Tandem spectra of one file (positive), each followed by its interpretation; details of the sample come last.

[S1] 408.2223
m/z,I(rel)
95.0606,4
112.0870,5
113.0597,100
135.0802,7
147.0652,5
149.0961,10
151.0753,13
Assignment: Best ion formula, uncertain: C18H34NO9+. Another ion of the same compound would help confirm this. Retention 203 s.
Annotated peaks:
m/z 113.0597 C6H9O2+
m/z 135.0802 C9H11O+
m/z 147.0652 C6H11O4+
m/z 149.0961 C10H13O+
m/z 151.0753 C9H11O2+

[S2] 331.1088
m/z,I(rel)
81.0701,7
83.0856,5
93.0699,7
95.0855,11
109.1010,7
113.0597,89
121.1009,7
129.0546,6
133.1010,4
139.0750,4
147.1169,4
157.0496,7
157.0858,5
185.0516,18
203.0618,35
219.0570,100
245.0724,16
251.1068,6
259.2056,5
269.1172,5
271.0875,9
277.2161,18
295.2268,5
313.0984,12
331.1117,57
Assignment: Ranked ion formulas (unconfirmed): C18H20O4P+ (score 0.84, explains 88%); C19H20ClO3+ (score 0.11, explains 79%). Top candidate: [M+H]+ of C18H19O4P. Under C18H20O4P+: peaks explained: 313.0984 C18H18O3P+, 147.1169 C11H15+, 133.1010 C10H13+, 121.1009 C9H13+, 109.1010 C8H13+, 95.0855 C7H11+, 93.0699 C7H9+, 83.0856 C6H11+, 81.0701 C6H9+. Mass differences fit H2O to 313.0984, C6H10O4 to 185.0516. Retention 205 s.

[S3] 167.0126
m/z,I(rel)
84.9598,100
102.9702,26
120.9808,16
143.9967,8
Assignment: Likely inorganic or metal-containing ion. Retention 205 s.

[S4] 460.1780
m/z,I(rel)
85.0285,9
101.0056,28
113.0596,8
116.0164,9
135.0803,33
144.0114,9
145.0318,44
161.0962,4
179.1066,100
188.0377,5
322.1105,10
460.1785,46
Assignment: Ranked ion formulas (unconfirmed): C24H30NO6S+ (score 0.86, explains 100%). Under C24H30NO6S+: assigned ions: 322.1105 C16H20NO4S+, 188.0377 C7H10NO3S+, 179.1066 C11H15O2+, 161.0962 C11H13O+, 145.0318 C6H9O2S+, 144.0114 C5H6NO2S+, 135.0803 C9H11O+, 116.0164 C4H6NOS+, 113.0596 C6H9O2+, 101.0056 C4H5OS+, 85.0285 C4H5O2+. Retention 211 s.

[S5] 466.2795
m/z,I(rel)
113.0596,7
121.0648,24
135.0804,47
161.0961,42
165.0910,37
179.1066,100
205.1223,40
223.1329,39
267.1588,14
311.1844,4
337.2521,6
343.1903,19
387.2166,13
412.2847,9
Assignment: [M+NH4]+ of C25H36O7; a weak lead is CC(C)(c1ccc(OCCOCCO)cc1)c1ccc(OCCOCCO)c(CCO)c1 or something close to it. Retention 212 s.
Annotated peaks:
m/z 113.0596 C6H9O2+
m/z 121.0648 C8H9O+
m/z 135.0804 C9H11O+
m/z 161.0961 C11H13O+
m/z 165.0910 C10H13O2+
m/z 179.1066 C11H15O2+
m/z 205.1223 C13H17O2+
m/z 223.1329 C13H19O3+
m/z 267.1588 C15H23O4+
m/z 311.1844 C17H27O5+
m/z 337.2521 C24H33O+
m/z 387.2166 C23H31O5+ (loss of C2H9NO2)

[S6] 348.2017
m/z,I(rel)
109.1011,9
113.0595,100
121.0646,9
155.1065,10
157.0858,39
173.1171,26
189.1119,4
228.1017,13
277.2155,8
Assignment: Tentatively Tetraethylene glycol dimethacrylate, C=C(C)C(=O)OCCOCCOCCOCCOC(=O)C(=C)C (C16H26O7, [M+NH4]+). Retention 212 s.
Annotated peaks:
m/z 109.1011 C8H13+
m/z 113.0595 C6H9O2+
m/z 121.0646 C8H9O+
m/z 155.1065 C9H15O2+
m/z 157.0858 C8H13O3+
m/z 173.1171 C9H17O3+
m/z 189.1119 C9H17O4+
Chance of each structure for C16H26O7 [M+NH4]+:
Tetraethylene glycol dimethacrylate, C=C(C)C(=O)OCCOCCOCCOCCOC(=O)C(=C)C (0.58)
other (0.42)

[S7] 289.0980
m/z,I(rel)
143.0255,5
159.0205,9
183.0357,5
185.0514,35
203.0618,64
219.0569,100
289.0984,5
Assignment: Ranked ion formulas (unconfirmed): C16H18O3P+ (score 0.88, explains 96%). Top candidate: [M+H]+ of C16H17O3P. Retention 213 s.

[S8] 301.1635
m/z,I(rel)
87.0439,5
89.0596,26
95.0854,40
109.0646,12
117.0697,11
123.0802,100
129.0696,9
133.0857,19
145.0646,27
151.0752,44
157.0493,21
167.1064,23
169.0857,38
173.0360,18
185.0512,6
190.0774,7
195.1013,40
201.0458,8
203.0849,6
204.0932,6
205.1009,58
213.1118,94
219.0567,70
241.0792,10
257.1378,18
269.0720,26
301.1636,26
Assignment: Low-mass fragments fit 133.0857 C6H13O3+, 129.0696 C10H9+, 123.0802 C8H11O+, 117.0697 C9H9+, 109.0646 C7H9O+, 95.0854 C7H11+, 89.0596 C4H9O2+. Retention 217 s.

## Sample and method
Organism or sample type: Homo sapiens
Acquired on: Q Exactive
Study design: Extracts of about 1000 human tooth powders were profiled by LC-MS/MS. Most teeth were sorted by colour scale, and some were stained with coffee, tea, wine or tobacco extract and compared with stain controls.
Clinical group: no disease reported
Method: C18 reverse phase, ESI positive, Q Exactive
Extract: methanol-water (1:1)
Material: tooth powder
Dataset: phase2 1000 teeth
Repository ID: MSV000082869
